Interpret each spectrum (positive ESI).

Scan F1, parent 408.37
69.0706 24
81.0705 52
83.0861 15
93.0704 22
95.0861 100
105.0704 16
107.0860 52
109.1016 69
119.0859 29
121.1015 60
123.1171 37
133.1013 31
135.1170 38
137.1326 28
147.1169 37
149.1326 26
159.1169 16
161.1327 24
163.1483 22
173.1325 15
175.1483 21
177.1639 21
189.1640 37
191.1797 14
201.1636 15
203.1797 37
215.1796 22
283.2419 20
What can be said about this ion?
Best ion formula, uncertain: C30H47+. What was isolated is the M+1 isotope of that ion. Elutes at 9.4 min.

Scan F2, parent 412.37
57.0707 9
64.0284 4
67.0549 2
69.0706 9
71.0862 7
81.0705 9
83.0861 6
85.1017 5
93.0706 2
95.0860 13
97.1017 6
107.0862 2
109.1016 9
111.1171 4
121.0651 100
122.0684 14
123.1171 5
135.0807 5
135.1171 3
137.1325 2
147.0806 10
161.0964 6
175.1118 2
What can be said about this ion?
Fragments with one fitting formula: 135.0807 C9H11O+, 123.1171 C9H15+, 121.0651 C8H9O+, 109.1016 C8H13+, 97.1017 C7H13+, 95.0860 C7H11+, 85.1017 C6H13+, 83.0861 C6H11+, 81.0705 C6H9+, 71.0862 C5H11+, 69.0706 C5H9+. No confident formula. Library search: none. Elutes at 9.4 min.

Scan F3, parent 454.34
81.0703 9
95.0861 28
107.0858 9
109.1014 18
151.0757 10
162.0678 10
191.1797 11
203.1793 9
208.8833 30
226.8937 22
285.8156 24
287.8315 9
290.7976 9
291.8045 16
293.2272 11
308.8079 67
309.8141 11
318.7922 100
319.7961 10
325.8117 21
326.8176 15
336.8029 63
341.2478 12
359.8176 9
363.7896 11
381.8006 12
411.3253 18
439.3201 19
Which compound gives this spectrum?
Fragments with one fitting formula: 151.0757 C9H11O2+, 109.1014 C8H13+, 107.0858 C8H11+, 95.0861 C7H11+, 81.0703 C6H9+. No confident formula. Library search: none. Elutes at 9.4 min.

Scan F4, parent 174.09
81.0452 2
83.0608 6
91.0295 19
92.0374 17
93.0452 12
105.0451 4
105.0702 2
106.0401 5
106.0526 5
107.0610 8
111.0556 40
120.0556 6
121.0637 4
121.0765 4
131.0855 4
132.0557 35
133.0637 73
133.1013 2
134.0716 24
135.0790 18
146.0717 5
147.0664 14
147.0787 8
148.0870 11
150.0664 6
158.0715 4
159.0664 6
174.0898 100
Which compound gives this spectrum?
Fragments with one fitting formula: 158.0715 C9H8N3+, 147.0664 C7H7N4+, 146.0717 C8H8N3+, 134.0716 C7H8N3+, 132.0557 C7H6N3+, 131.0855 C10H11+, 121.0765 C7H9N2+, 120.0556 C6H6N3+, 107.0610 C6H7N2+, 106.0401 C5H4N3+. No confident formula. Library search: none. Elutes at 9.5 min.

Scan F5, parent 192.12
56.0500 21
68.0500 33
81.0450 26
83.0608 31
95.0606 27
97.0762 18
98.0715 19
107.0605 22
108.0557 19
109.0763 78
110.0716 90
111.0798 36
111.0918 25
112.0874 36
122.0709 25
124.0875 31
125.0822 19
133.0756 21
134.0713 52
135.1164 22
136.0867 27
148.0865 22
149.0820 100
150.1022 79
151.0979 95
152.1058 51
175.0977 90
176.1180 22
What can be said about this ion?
Fragments with one fitting formula: 125.0822 C5H9N4+. No confident formula. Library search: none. Elutes at 9.5 min.

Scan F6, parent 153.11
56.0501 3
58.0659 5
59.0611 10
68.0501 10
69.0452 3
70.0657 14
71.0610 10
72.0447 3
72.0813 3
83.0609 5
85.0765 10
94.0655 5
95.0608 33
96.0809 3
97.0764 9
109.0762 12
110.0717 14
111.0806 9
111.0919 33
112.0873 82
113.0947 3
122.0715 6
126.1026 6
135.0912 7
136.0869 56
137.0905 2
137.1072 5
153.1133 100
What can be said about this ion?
Fragments with one fitting formula: 85.0765 C4H9N2+, 71.0610 C3H7N2+, 70.0657 C4H8N+, 59.0611 C2H7N2+. Often a marker: 70.0657 (proline immonium); isomers are possible. No confident formula. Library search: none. Elutes at 9.5 min.

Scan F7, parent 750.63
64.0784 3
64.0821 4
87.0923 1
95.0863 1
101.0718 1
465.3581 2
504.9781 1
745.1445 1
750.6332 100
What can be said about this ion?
Fragments with one fitting formula: 95.0863 C7H11+, 87.0923 C4H11N2+. No confident formula. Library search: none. Elutes at 9.5 min.

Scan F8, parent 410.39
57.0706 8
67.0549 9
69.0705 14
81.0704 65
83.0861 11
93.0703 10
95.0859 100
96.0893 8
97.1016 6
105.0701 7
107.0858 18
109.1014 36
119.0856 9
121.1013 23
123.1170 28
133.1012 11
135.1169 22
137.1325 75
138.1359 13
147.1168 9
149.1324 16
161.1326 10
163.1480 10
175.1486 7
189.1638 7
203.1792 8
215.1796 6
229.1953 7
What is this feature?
Fragments with one fitting formula: 163.1480 C12H19+, 161.1326 C12H17+, 149.1324 C11H17+, 147.1168 C11H15+, 137.1325 C10H17+, 135.1169 C10H15+, 133.1012 C10H13+, 123.1170 C9H15+, 121.1013 C9H13+, 119.0856 C9H11+, 109.1014 C8H13+, 107.0858 C8H11+, 105.0701 C8H9+, 97.1016 C7H13+, 95.0859 C7H11+, 93.0703 C7H9+, 83.0861 C6H11+, 81.0704 C6H9+, 69.0705 C5H9+, 67.0549 C5H7+, 57.0706 C4H9+. No confident formula. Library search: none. Elutes at 9.5 min.

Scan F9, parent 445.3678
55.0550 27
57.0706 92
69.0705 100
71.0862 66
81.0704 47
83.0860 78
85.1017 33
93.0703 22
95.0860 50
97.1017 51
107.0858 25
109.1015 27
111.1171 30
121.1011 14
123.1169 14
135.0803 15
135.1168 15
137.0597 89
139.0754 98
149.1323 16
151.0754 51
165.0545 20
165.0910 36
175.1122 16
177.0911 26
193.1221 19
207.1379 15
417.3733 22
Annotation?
Fragments with one fitting formula: 149.1323 C11H17+, 135.1168 C10H15+, 135.0803 C9H11O+, 123.1169 C9H15+, 121.1011 C9H13+, 111.1171 C8H15+, 109.1015 C8H13+, 107.0858 C8H11+, 97.1017 C7H13+, 95.0860 C7H11+, 93.0703 C7H9+, 85.1017 C6H13+, 83.0860 C6H11+, 81.0704 C6H9+, 71.0862 C5H11+, 69.0705 C5H9+. No confident formula. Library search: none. Elutes at 9.6 min.

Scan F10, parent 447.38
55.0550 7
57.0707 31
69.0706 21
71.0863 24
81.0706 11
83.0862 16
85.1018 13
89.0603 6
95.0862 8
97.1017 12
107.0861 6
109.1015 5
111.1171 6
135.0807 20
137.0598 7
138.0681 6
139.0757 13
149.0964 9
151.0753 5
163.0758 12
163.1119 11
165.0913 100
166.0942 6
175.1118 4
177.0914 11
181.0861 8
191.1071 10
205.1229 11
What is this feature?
Fragments with one fitting formula: 163.1119 C11H15O+, 149.0964 C10H13O+, 135.0807 C9H11O+, 111.1171 C8H15+, 109.1015 C8H13+, 107.0861 C8H11+, 97.1017 C7H13+, 95.0862 C7H11+, 89.0603 C4H9O2+, 85.1018 C6H13+, 83.0862 C6H11+, 81.0706 C6H9+, 71.0863 C5H11+, 69.0706 C5H9+. No confident formula. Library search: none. Elutes at 9.6 min.

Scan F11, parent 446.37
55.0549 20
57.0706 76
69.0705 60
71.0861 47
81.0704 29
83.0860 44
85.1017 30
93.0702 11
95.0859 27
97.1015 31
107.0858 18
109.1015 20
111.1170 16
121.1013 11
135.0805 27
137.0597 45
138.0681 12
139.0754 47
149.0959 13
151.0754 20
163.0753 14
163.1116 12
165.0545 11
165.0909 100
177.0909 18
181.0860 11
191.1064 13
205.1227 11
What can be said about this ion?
Best ion formula, uncertain: C29H49O3+. What was isolated is the M+1 isotope of that ion. Elutes at 9.6 min.

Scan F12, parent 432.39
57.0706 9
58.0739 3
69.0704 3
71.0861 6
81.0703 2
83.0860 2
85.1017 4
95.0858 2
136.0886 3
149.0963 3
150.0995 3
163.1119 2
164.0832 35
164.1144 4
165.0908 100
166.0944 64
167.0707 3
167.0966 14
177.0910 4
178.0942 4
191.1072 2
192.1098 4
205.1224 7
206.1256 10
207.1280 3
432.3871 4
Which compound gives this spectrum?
Fragments with one fitting formula: 71.0861 C5H11+, 57.0706 C4H9+. No confident formula. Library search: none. Elutes at 9.6 min.

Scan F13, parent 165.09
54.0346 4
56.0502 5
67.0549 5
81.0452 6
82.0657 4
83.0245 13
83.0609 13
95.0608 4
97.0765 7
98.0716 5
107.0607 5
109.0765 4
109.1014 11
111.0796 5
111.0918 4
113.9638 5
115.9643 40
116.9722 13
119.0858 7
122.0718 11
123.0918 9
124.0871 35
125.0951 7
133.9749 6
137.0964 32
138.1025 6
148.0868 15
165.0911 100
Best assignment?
Fragments with one fitting formula: 148.0868 C8H10N3+, 137.0964 C9H13O+, 124.0871 C6H10N3+, 123.0918 C7H11N2+, 122.0718 C6H8N3+, 119.0858 C9H11+, 111.0918 C6H11N2+, 109.1014 C8H13+, 109.0765 C6H9N2+, 107.0607 C6H7N2+, 98.0716 C4H8N3+, 97.0765 C5H9N2+, 95.0608 C5H7N2+, 67.0549 C5H7+. No confident formula. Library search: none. Elutes at 9.6 min.

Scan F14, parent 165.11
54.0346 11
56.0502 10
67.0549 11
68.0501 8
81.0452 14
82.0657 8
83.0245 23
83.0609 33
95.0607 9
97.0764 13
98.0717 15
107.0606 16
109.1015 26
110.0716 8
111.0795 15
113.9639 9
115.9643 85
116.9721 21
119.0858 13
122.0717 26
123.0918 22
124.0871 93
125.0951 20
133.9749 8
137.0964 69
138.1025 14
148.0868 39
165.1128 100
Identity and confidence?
Fragments with one fitting formula: 98.0717 C4H8N3+, 97.0764 C5H9N2+, 83.0609 C4H7N2+, 82.0657 C5H8N+, 68.0501 C4H6N+, 56.0502 C3H6N+. No confident formula. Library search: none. Elutes at 9.6 min.

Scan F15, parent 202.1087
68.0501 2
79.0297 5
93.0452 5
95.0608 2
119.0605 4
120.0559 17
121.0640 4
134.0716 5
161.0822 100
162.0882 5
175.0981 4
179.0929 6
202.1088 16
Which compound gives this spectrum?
Fragments with one fitting formula: 161.0822 C8H9N4+, 120.0559 C6H6N3+, 93.0452 C5H5N2+, 79.0297 C4H3N2+. No confident formula. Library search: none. Elutes at 9.6 min.

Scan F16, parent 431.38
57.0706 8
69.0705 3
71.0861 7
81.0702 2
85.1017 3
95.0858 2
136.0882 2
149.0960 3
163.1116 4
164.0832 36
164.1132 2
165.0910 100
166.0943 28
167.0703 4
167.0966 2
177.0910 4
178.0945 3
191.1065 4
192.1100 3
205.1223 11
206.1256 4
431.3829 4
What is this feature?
Fragments with one fitting formula: 71.0861 C5H11+, 57.0706 C4H9+. No confident formula. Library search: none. Elutes at 9.6 min.

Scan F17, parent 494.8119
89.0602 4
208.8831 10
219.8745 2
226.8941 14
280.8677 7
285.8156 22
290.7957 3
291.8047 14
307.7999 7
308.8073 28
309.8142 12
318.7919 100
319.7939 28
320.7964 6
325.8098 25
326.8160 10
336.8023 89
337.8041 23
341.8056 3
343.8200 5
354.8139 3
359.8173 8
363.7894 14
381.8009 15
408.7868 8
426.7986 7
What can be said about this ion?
Reads as inorganic or metal-containing ion. Elutes at 9.6 min.

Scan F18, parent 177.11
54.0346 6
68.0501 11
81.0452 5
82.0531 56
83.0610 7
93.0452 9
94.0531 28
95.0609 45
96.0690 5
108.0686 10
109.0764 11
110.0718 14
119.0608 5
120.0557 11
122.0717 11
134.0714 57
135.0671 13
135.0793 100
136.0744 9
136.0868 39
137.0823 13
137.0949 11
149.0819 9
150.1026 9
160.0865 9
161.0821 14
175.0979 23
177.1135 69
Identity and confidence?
Fragments with one fitting formula: 110.0718 C5H8N3+, 109.0764 C6H9N2+, 95.0609 C5H7N2+, 83.0610 C4H7N2+, 81.0452 C4H5N2+, 68.0501 C4H6N+. No confident formula. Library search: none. Elutes at 9.6 min.

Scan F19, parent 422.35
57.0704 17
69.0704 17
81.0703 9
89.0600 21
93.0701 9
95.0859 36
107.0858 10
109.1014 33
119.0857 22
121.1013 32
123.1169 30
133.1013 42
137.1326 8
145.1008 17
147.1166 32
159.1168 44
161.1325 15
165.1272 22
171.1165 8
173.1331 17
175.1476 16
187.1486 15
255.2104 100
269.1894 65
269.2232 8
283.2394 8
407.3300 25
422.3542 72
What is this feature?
Fragments with one fitting formula: 173.1331 C13H17+, 171.1165 C13H15+, 161.1325 C12H17+, 159.1168 C12H15+, 147.1166 C11H15+, 145.1008 C11H13+, 137.1326 C10H17+, 133.1013 C10H13+, 123.1169 C9H15+, 121.1013 C9H13+, 119.0857 C9H11+, 109.1014 C8H13+, 107.0858 C8H11+, 95.0859 C7H11+, 93.0701 C7H9+, 89.0600 C4H9O2+, 81.0703 C6H9+, 69.0704 C5H9+, 57.0704 C4H9+. Often a marker: 89.0600 (polyethylene glycol unit); isomers are possible. No confident formula. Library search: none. Elutes at 9.6 min.

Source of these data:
Source: Euphorbiaceae
Acquired on: Q-Exactive Plus
Preparation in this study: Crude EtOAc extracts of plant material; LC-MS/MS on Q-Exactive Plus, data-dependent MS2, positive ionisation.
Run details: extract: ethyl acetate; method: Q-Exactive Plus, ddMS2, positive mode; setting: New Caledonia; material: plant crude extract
Project: New Caledonian Euphorbiaceae part2
